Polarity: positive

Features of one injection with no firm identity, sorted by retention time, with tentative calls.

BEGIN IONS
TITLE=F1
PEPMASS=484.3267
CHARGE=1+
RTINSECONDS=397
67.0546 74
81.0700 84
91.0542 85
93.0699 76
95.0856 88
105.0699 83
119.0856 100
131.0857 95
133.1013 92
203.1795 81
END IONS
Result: Ion C26H46NO7+, likely [M+NH4]+ of C26H42O7; structure open.
Peaks:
67.0546: C5H7+
81.0700: C6H9+
91.0542: C7H7+
93.0699: C7H9+
95.0856: C7H11+
105.0699: C8H9+
119.0856: C9H11+
131.0857: C10H11+
133.1013: C10H13+
203.1795: C15H23+

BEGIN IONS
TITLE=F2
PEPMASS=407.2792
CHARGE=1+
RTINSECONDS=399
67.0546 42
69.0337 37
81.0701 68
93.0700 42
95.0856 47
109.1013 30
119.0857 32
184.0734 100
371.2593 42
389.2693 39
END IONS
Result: Neutral losses: H2O to 389.2693, 2 H2O to 371.2593. Fragments with one fitting formula: 119.0857 C9H11+, 109.1013 C8H13+, 95.0856 C7H11+, 93.0700 C7H9+, 81.0701 C6H9+, 69.0337 C4H5O+, 67.0546 C5H7+.

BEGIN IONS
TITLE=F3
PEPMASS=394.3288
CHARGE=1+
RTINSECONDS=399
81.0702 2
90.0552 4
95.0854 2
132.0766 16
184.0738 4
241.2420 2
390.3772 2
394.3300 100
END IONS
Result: The ion is C22H45NNaO3+. This ion alone may not settle the call.

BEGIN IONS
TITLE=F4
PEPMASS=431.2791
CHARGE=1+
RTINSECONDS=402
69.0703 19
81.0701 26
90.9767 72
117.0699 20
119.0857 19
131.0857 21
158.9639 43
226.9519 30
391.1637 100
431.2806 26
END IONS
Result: Fragments with one fitting formula: 131.0857 C10H11+, 119.0857 C9H11+, 117.0699 C9H9+, 81.0701 C6H9+, 69.0703 C5H9+.

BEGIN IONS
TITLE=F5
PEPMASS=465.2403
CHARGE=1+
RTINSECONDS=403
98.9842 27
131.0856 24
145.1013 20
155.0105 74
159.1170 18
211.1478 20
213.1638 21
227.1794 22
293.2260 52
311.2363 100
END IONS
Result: Ranked ion formulas (unconfirmed): C25H38O6P+ (score 0.22, explains 100%). Fragments with one fitting formula: 159.1170 C12H15+, 145.1013 C11H13+, 131.0856 C10H11+.

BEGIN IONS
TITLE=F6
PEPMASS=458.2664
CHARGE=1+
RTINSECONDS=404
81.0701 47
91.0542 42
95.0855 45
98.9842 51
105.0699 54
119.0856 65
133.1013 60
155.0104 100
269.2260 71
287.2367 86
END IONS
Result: Tentative composition C25H36N3O5+. The call may need more than this one scan.
Peaks:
81.0701: C6H9+
91.0542: C7H7+
95.0855: C7H11+
105.0699: C8H9+
119.0856: C9H11+
133.1013: C10H13+
269.2260: C20H29+
287.2367: C20H31O+

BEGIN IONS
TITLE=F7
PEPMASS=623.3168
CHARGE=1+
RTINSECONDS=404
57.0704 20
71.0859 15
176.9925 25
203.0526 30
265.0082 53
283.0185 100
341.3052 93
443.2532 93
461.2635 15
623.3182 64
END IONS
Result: Likely the lipid LPI 18:0 (C27H53O12P, [M+Na]+).
Peaks:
57.0704: C4H9+
71.0859: C5H11+
176.9925: C3H7NaO5P+
203.0526: C6H12NaO6+
265.0082: C6H11NaO8P+
283.0185: C6H13NaO9P+
341.3052: C21H41O3+
443.2532: C21H41NaO6P+
461.2635: C21H43NaO7P+
623.3182: C27H53NaO12P+ precursor

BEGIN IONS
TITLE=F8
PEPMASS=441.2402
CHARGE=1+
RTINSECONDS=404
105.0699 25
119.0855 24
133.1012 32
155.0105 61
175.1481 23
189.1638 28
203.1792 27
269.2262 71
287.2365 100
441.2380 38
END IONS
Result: Ranked ion formulas (unconfirmed): C23H38O6P+ (score 0.43, explains 100%). Fragments with one fitting formula: 133.1012 C10H13+, 119.0855 C9H11+, 105.0699 C8H9+.

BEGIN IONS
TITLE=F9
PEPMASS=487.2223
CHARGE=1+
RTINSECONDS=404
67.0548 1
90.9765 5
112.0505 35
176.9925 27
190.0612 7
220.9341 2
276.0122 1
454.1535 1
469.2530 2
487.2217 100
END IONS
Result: Tentative composition C22H41KO7P+. This ion alone may not settle the call.

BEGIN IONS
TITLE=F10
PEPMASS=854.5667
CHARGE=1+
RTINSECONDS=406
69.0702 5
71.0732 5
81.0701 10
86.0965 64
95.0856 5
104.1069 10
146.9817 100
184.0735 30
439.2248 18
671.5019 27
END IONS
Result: Tentatively the lipid PC 40:7 (C48H82NO8P, [M+Na]+).
Peaks:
69.0702: C5H9+
81.0701: C6H9+
86.0965: C5H12N+
95.0856: C7H11+
104.1069: C5H14NO+
146.9817: C2H5NaO4P+

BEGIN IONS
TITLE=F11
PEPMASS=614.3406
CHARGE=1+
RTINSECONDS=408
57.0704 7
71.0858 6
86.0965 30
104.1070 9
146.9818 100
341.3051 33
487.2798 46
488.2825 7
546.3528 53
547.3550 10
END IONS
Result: Fragments with one fitting formula: 104.1070 C5H14NO+, 86.0965 C5H12N+, 71.0858 C5H11+, 57.0704 C4H9+.

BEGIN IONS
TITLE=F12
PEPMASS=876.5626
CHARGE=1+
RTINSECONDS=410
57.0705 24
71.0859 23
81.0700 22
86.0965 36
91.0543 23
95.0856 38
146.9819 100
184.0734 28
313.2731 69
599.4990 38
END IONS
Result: Tentative composition C43H83NNaO15+. This ion alone may not settle the call.
Peaks:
57.0705: C4H9+
71.0859: C5H11+
81.0700: C6H9+
86.0965: C5H12N+
91.0543: C7H7+
95.0856: C7H11+
313.2731: C19H37O3+
599.4990: C37H68NaO4+

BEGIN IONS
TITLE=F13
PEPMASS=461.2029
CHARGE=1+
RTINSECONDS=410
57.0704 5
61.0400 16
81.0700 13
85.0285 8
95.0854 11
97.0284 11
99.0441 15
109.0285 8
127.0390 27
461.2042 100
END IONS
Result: Ranked ion formulas (unconfirmed): C22H29N4O7+ (score 0.33, explains 97%). Fragments with one fitting formula: 127.0390 C6H7O3+, 109.0285 C6H5O2+, 99.0441 C5H7O2+, 97.0284 C5H5O2+, 95.0854 C7H11+, 85.0285 C4H5O2+, 81.0700 C6H9+, 57.0704 C4H9+.

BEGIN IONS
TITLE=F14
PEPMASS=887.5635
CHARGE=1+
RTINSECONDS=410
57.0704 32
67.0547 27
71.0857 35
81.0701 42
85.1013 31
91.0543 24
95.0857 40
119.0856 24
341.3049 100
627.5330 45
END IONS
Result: Fragments with one fitting formula: 119.0856 C9H11+, 95.0857 C7H11+, 91.0543 C7H7+, 85.1013 C6H13+, 81.0701 C6H9+, 71.0857 C5H11+, 67.0547 C5H7+, 57.0704 C4H9+. Commonly read as 91.0543 (benzyl or tropylium), though other structures fit.

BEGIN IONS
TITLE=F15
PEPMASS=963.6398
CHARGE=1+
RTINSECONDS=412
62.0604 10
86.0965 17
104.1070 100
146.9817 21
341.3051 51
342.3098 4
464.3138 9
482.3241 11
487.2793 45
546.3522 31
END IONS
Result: The ion is C46H97N2O14P2+. A better scan would help confirm this.
Peaks:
62.0604: C2H8NO+
86.0965: C5H12N+
104.1070: C5H14NO+
341.3051: C21H41O3+
464.3138: C23H47NO6P+
482.3241: C23H49NO7P+

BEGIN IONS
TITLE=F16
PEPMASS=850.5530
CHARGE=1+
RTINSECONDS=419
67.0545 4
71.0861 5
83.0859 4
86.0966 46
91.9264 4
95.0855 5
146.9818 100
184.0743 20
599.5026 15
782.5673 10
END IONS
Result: Fragments with one fitting formula: 95.0855 C7H11+, 86.0966 C5H12N+.

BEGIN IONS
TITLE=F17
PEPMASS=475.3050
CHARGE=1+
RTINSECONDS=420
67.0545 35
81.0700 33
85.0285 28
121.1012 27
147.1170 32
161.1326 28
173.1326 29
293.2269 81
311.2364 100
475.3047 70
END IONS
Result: Tentative composition C28H43O6+. A better scan would help confirm this.
Peaks:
67.0545: C5H7+
81.0700: C6H9+
85.0285: C4H5O2+
121.1012: C9H13+
147.1170: C11H15+
161.1326: C12H17+
173.1326: C13H17+
293.2269: C22H29+
311.2364: C22H31O+
475.3047: C28H43O6+ precursor

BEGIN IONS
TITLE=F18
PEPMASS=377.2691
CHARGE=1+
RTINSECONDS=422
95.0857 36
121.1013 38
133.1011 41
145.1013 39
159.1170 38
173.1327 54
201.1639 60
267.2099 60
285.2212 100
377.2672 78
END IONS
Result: Likely the lipid MG 20:5 (C23H36O4, [M+H]+).
Peaks:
95.0857: C7H11+
121.1013: C9H13+
133.1011: C10H13+
145.1013: C11H13+
159.1170: C12H15+
173.1327: C13H17+
201.1639: C15H21+
267.2099: C20H27+
285.2212: C20H29O+
377.2672: C23H37O4+ precursor

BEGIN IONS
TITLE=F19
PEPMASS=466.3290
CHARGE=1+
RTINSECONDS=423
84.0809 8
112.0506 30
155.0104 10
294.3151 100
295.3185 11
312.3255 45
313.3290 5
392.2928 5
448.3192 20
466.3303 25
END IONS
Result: Likely the lipid LPE O-18:1 (C23H48NO6P, [M+H]+).
Peaks:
84.0809: C5H10N+
155.0104: C3H8O5P+
294.3151: C20H40N+
312.3255: C20H42NO+
392.2928: C20H43NO4P+
448.3192: C23H47NO5P+
466.3303: C23H49NO6P+ precursor

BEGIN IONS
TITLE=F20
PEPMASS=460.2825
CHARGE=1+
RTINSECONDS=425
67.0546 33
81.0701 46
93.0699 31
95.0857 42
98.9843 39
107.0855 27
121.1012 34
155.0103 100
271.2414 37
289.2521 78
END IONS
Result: Ranked ion formulas (unconfirmed): C23H43NO6P+ (score 0.39, explains 100%). Fragments with one fitting formula: 121.1012 C9H13+, 107.0855 C8H11+, 95.0857 C7H11+, 93.0699 C7H9+, 81.0701 C6H9+, 67.0546 C5H7+.

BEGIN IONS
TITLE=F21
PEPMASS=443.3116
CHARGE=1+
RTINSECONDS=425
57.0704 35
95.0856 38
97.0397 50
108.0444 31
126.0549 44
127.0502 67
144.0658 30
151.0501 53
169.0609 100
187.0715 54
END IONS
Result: Tentative composition C23H43N2O6+.
Peaks:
57.0704: C4H9+
95.0856: C7H11+
97.0397: C4H5N2O+
108.0444: C6H6NO+
126.0549: C6H8NO2+
127.0502: C5H7N2O2+
144.0658: C6H10NO3+
151.0501: C7H7N2O2+
169.0609: C7H9N2O3+
187.0715: C7H11N2O4+

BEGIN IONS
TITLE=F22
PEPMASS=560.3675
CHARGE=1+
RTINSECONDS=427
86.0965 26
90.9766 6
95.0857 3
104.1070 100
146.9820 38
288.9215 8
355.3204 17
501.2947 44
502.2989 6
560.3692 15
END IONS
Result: Likely the lipid LPC 19:0 (C27H56NO7P, [M+Na]+).
Peaks:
86.0965: C5H12N+
104.1070: C5H14NO+
146.9820: C2H5NaO4P+
355.3204: C22H43O3+
501.2947: C24H47NaO7P+
560.3692: C27H56NNaO7P+ precursor

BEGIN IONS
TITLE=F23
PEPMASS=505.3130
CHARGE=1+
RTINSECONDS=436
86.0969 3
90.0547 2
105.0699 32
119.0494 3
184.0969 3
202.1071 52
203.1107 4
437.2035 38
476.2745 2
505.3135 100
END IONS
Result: Fragments with one fitting formula: 105.0699 C8H9+, 86.0969 C5H12N+.

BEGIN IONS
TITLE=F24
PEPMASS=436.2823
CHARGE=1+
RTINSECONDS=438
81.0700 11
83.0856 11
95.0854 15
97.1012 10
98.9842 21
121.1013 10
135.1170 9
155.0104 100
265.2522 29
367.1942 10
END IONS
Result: Tentative composition C21H43NO6P+.
Peaks:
81.0700: C6H9+
83.0856: C6H11+
95.0854: C7H11+
97.1012: C7H13+
98.9842: H4O4P+
121.1013: C9H13+
135.1170: C10H15+
155.0104: C3H8O5P+
265.2522: C18H33O+

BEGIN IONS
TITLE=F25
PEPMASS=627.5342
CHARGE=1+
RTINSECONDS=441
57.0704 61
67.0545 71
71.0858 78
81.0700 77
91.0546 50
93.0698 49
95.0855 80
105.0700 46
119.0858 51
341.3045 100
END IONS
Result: Tentative composition C41H71O4+.
Peaks:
57.0704: C4H9+
67.0545: C5H7+
71.0858: C5H11+
81.0700: C6H9+
91.0546: C7H7+
93.0698: C7H9+
95.0855: C7H11+
105.0700: C8H9+
119.0858: C9H11+
341.3045: C21H41O3+

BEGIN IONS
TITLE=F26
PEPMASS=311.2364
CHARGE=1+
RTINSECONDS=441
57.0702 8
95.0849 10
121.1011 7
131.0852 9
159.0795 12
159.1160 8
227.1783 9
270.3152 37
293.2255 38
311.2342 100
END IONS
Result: Neutral losses: H2O to 293.2255. Fragments with one fitting formula: 131.0852 C10H11+, 121.1011 C9H13+, 95.0849 C7H11+, 57.0702 C4H9+.

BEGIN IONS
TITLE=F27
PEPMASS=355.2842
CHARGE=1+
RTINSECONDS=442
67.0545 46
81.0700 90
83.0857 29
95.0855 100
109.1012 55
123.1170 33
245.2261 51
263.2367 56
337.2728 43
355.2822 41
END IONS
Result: Ion C21H39O4+, likely [M+H]+ of C21H38O4; structure open.
Peaks:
67.0545: C5H7+
81.0700: C6H9+
83.0857: C6H11+
95.0855: C7H11+
109.1012: C8H13+
123.1170: C9H15+
245.2261: C18H29+
263.2367: C18H31O+
337.2728: C21H37O3+
355.2822: C21H39O4+ precursor

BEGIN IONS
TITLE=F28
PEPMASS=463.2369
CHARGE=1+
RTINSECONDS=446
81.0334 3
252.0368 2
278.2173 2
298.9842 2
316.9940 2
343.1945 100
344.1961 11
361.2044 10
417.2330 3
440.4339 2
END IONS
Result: Ranked ion formulas (unconfirmed): C23H35N4O4S+ (score 0.47, explains 69%).

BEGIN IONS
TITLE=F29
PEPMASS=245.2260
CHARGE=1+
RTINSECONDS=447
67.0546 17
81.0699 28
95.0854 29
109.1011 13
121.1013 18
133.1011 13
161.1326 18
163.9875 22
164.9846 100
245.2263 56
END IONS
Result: The ion is C18H29+.
Peaks:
67.0546: C5H7+
81.0699: C6H9+
95.0854: C7H11+
109.1011: C8H13+
121.1013: C9H13+
133.1011: C10H13+
161.1326: C12H17+
245.2263: C18H29+ precursor

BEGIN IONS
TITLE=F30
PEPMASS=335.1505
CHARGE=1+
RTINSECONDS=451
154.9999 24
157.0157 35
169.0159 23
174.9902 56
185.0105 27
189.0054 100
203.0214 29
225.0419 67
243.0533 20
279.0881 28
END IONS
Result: Reads as nickel adduct ion (NiC16H27N3O+).

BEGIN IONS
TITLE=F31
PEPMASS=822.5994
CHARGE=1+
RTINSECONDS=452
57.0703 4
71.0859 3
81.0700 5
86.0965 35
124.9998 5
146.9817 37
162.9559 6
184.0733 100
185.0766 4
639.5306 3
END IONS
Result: Tentative composition C47H85NO8P+.
Peaks:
81.0700: C6H9+
86.0965: C5H12N+
124.9998: C2H6O4P+
184.0733: C5H15NO4P+

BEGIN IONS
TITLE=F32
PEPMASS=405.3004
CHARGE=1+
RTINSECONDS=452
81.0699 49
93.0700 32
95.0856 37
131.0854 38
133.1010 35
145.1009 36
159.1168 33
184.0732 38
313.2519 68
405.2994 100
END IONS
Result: Fragments with one fitting formula: 159.1168 C12H15+, 145.1009 C11H13+, 133.1010 C10H13+, 131.0854 C10H11+, 95.0856 C7H11+, 93.0700 C7H9+, 81.0699 C6H9+.

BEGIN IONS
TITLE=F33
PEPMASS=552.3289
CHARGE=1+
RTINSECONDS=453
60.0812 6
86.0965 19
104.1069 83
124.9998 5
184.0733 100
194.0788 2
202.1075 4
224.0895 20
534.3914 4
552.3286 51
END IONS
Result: Tentatively the lipid LPC 18:2;O2 (C26H50NO9P, [M+H]+).
Peaks:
60.0812: C3H10N+
86.0965: C5H12N+
104.1069: C5H14NO+
124.9998: C2H6O4P+
184.0733: C5H15NO4P+
552.3286: C26H51NO9P+ precursor

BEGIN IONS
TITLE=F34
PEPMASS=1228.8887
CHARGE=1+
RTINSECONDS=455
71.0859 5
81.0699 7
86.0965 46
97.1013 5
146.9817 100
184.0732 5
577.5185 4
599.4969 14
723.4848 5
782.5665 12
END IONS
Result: Fragments with one fitting formula: 86.0965 C5H12N+, 81.0699 C6H9+, 71.0859 C5H11+.
